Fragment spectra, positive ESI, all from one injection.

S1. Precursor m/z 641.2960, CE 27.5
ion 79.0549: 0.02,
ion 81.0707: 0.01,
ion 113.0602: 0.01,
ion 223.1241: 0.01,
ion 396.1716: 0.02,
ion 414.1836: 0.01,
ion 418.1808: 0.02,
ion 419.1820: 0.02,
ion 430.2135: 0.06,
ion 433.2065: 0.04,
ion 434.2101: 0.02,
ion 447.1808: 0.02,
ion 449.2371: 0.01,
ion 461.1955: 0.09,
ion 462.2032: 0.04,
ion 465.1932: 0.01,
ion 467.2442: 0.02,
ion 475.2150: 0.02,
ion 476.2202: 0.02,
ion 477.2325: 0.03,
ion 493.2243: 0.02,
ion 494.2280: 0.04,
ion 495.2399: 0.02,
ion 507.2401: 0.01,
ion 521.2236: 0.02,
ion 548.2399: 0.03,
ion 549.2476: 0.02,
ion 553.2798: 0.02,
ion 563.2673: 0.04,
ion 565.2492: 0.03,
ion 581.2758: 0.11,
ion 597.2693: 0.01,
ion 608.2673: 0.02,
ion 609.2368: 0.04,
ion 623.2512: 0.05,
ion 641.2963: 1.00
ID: Losses from the precursor: C2H4O2 to 581.2758, C6H10O4 to 495.2399. By mass alone: 113.0602 C6H9O2+.

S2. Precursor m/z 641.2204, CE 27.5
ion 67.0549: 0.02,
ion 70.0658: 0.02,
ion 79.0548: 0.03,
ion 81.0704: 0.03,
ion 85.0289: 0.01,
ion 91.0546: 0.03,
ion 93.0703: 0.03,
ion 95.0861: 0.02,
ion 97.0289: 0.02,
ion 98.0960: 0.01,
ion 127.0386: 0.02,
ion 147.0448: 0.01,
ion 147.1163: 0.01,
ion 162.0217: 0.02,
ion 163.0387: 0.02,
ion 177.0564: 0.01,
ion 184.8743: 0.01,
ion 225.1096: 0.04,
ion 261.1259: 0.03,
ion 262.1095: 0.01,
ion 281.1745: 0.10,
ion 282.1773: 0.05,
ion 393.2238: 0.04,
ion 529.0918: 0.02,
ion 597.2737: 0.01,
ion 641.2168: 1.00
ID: By mass alone: 97.0289 C5H5O2+, 95.0861 C7H11+, 93.0703 C7H9+, 91.0546 C7H7+, 85.0289 C4H5O2+, 81.0704 C6H9+, 79.0548 C6H7+, 70.0658 C4H8N+. Possible markers: 91.0546 (benzyl or tropylium), 70.0658 (proline immonium).

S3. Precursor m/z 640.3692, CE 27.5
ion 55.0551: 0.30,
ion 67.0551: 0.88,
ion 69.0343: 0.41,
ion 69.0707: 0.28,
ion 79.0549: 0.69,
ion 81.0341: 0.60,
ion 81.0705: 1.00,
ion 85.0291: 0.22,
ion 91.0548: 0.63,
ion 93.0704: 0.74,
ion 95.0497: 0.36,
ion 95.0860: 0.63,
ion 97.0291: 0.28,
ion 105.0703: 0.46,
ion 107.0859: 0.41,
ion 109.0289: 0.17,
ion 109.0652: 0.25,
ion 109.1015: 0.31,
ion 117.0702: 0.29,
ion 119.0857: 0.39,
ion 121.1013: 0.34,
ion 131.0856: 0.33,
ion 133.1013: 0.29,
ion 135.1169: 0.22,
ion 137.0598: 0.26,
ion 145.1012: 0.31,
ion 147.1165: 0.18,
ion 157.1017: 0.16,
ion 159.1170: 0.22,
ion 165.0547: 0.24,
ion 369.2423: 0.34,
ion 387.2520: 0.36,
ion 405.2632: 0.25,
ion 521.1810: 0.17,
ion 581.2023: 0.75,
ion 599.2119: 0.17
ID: Tentative composition C33H54NO11+.

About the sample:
Organism listed for the study: Leonurus japonicus
Mass spectrometer: Q Exactive
Study: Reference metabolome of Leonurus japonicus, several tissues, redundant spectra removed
